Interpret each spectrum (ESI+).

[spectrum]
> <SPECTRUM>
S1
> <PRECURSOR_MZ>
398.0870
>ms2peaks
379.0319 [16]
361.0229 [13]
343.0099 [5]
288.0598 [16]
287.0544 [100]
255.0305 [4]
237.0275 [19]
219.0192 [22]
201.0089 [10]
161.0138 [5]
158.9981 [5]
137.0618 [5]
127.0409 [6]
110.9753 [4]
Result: Formula candidates: C12H20N3O10S+ (score 0.37, explains 80%). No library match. Observed at 3.8 min.

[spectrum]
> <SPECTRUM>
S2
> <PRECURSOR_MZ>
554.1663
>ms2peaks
385.1472 [7]
384.1407 [25]
339.0897 [15] (C22H13NO3+•)
311.0931 [20] (C21H13NO2+•)
263.1107 [15]
262.1061 [75]
251.1088 [19]
250.1082 [100] (C13H16NO4+)
238.1088 [6]
217.0486 [21]
205.0494 [92] (C11H9O4+)
189.0553 [18] (C11H9O3+)
177.0547 [39] (C10H9O3+)
165.0548 [10] (C9H9O3+)
153.0201 [11]
147.0429 [11]
124.0473 [8]
123.0438 [26] (C7H7O2+)
Result: Tentatively Purines I-IV gallate, CCN1C(=O)CCC1c1c(O)cc(O)c2c1OC(c1ccc(O)c(O)c1)C(OC(=O)c1cc(O)c(O)c(O)c1)C2 (C28H27NO11, [M+H]+). Likely class: Flavonoids. Confidence 0.57. Observed at 4.1 min.
Candidates for C28H27NO11 [M+H]+, with the chance of each: Purines I-IV gallate, CCN1C(=O)CCC1c1c(O)cc(O)c2c1OC(c1ccc(O)c(O)c1)C(OC(=O)c1cc(O)c(O)c(O)c1)C2: 57%; none of these: 43%

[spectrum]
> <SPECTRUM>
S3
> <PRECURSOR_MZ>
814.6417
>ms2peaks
653.5941 [22]
652.5864 [64] (C40H78NO5+)
636.5829 [10]
635.5833 [46]
634.5772 [100] (C40H76NO4+)
617.5747 [9]
616.5681 [20] (C40H74NO3+)
573.4926 [7]
396.3486 [7] (C24H46NO3+)
335.2561 [18]
313.2735 [19] (C19H37O3+)
298.2755 [19]
281.2653 [6]
280.2633 [37] (C18H34NO+)
263.2442 [7]
262.2537 [23] (C18H32N+)
261.2205 [7] (C18H29O+)
245.2275 [9]
Result: A weak lead: HexCer 40:2;O4, C46H87NO10, [M+H]+. Confidence 0.53. Observed at 10.8 min.

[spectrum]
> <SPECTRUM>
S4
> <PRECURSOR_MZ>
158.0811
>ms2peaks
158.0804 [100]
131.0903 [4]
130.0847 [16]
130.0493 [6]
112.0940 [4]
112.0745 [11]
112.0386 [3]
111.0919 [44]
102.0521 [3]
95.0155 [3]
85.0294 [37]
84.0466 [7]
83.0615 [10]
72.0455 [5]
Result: Ion formula C7H12NO3+; adduct and structure open. This ion alone may not settle the call. Observed at 0.3 min.

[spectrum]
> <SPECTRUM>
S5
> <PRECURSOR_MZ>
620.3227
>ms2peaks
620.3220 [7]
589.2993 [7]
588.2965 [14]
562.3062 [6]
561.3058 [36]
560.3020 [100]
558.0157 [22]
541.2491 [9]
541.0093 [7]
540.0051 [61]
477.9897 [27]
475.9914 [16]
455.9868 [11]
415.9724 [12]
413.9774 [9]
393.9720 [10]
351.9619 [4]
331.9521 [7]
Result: Precursor loses CH4O to 588.2965, C2H4O2 to 560.3020. Formula: undetermined. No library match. Observed at 8.8 min.

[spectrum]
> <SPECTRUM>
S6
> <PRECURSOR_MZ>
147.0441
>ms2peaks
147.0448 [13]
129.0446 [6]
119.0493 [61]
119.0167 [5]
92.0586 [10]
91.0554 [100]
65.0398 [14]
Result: Ion formula C9H7O2+; adduct and structure open. This ion alone may not settle the call. Observed at 3.1 min.

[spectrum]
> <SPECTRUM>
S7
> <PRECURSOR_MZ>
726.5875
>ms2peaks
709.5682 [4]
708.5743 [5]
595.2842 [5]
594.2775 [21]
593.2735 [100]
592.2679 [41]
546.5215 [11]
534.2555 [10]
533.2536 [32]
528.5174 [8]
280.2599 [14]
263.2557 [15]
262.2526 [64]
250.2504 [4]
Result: Ion formula C42H80NO8+; adduct and structure open. Some main peaks are unassigned, so the spectrum may be mixed. Observed at 10.7 min.

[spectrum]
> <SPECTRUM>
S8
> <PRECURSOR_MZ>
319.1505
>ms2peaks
301.1396 [5] (C13H21N2O6+ (loss of H2O))
253.1212 [7]
228.0879 [10]
208.0616 [16]
194.0832 [7]
159.0836 [6]
158.0813 [100] (C7H12NO3+)
148.0779 [8]
142.0500 [6] (C6H8NO3+)
136.0616 [10]
134.0616 [7]
130.0872 [16] (C6H12NO2+)
130.0470 [12]
129.1013 [5] (C6H13N2O+)
127.0403 [6]
114.0893 [18]
114.0557 [8] (C5H8NO2+)
84.0437 [6] (C4H6NO+)
Result: Tentative composition C13H23N2O7+. This ion alone may not settle the call. Confidence 0.74. Observed at 0.3 min.

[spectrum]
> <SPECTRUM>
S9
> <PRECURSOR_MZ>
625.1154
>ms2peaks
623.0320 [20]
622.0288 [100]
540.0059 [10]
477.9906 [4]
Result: Ion formula C28H26NaO15+; adduct and structure open. This ion alone may not settle the call. Some main peaks are unassigned, so the spectrum may be mixed. Observed at 3.9 min.

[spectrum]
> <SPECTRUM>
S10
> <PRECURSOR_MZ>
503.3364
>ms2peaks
468.3246 [6]
467.3129 [10]
449.3060 [7] (C30H41O3+ (loss of 3 H2O))
439.3206 [12] (C29H43O3+ (loss of CH2O2 + H2O))
421.3072 [6]
234.1596 [20]
233.1537 [100] (C15H21O2+)
219.1375 [6] (C14H19O2+)
215.1427 [13] (C15H19O+)
205.1571 [13]
195.0878 [9]
187.1490 [12] (C14H19+)
177.1649 [8]
175.1468 [20]
173.1325 [13] (C13H17+)
165.1301 [6]
147.1189 [7]
137.0967 [16] (C9H13O+)
Result: Ion C30H47O6+, likely [M+H]+ of C30H46O6; structure open. Confidence 0.83. Observed at 6.1 min.

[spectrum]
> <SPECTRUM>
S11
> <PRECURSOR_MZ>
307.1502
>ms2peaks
226.0710 [7] (C10H12NO5+ (loss of C2H11NO2))
208.0603 [20] (C10H10NO4+ (loss of C2H13NO3))
207.1106 [6]
198.0772 [10]
182.0818 [5] (C9H12NO3+)
180.0657 [10] (C9H10NO3+)
164.0708 [12] (C9H10NO2+)
162.0553 [10] (C9H8NO2+)
159.0839 [8]
158.0811 [100] (C7H12NO3+)
134.0602 [9] (C8H8NO+)
130.0862 [6] (C6H12NO2+)
130.0510 [5]
114.0913 [14] (C6H12NO+)
97.0286 [5] (C5H5O2+)
Result: Tentative composition C12H23N2O7+. Likely class: Carboxylic acids and derivatives. Confidence 0.88. Observed at 0.3 min.

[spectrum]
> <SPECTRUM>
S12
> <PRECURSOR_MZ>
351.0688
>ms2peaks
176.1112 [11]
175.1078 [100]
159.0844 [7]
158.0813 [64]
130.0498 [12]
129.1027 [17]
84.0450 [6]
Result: Fragments with one fitting formula: 158.0813 C7H12NO3+, 130.0498 C5H8NO3+, 129.1027 C6H13N2O+, 84.0450 C4H6NO+. Formula candidates: C12H19N2O6S2+ (score 0.14, explains 79%). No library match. Observed at 0.3 min.

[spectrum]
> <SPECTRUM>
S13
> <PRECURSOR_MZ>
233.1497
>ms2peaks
170.0834 [10]
159.0848 [7]
158.0815 [100] (C7H12NO3+ (loss of C3H9NO))
142.0858 [24] (C7H12NO2+ (loss of C3H9NO2))
140.0708 [34] (C7H10NO2+ (loss of C3H11NO2))
130.0857 [7] (C6H12NO2+)
124.0757 [11] (C7H10NO+)
114.0916 [6] (C6H12NO+)
113.0800 [7]
112.0749 [39] (C6H10NO+)
96.0811 [9] (C6H10N+)
84.0452 [5] (C4H6NO+)
Result: Ion C10H21N2O4+, likely [M+H]+ of C10H20N2O4; structure open. Confidence 0.75. Observed at 0.4 min.
Candidates for C10H20N2O4 [M+H]+, with the chance of each: CCNC(=O)CCC(NCC(C)O)C(=O)O (in silico): 17%; none of these: 83%

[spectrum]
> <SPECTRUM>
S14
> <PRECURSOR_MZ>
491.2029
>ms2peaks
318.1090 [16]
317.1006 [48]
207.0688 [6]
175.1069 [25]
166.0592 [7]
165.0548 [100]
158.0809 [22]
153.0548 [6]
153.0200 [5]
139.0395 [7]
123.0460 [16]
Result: Fragments with one fitting formula: 158.0809 C7H12NO3+, 153.0548 C8H9O3+, 139.0395 C7H7O3+. Formula: undetermined. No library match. Observed at 3.5 min.

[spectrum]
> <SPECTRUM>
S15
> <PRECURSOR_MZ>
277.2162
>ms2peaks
167.0247 [30]
156.0370 [18]
149.1324 [21] (C11H17+)
149.0126 [34]
147.1171 [14] (C11H15+)
135.1156 [43]
131.0025 [35]
121.1007 [42] (C9H13+)
119.0857 [15] (C9H11+)
107.0857 [57] (C8H11+)
105.0703 [19] (C8H9+)
105.0448 [24]
95.0864 [18] (C7H11+)
93.0709 [100] (C7H9+)
91.0552 [34] (C7H7+)
81.0710 [18]
79.0547 [38] (C6H7+)
77.0405 [16]
Result: Ion formula C18H29O2+; adduct and structure open. A better scan would help confirm this. Confidence 0.98. Observed at 6.8 min.

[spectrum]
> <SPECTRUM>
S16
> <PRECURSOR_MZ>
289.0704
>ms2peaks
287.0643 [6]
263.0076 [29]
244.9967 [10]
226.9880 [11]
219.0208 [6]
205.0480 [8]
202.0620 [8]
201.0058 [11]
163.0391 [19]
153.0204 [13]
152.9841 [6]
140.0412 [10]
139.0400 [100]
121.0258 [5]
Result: Ion formula C15H13O6+; adduct and structure open. A better scan would help confirm this. Observed at 3.2 min.

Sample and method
Source given for the study: food metagenome
Mass spectrometer: maXis
Preparation in this study: Food samples extracted following Global FoodOmics protocol; analysed by untargeted LC-MS/MS on a maXis qTOF instrument; injection volume and dilution vary.
Method: dilution 5x
Material: yunnan hong cha
Dataset: GFOP - subsets - Qemistree
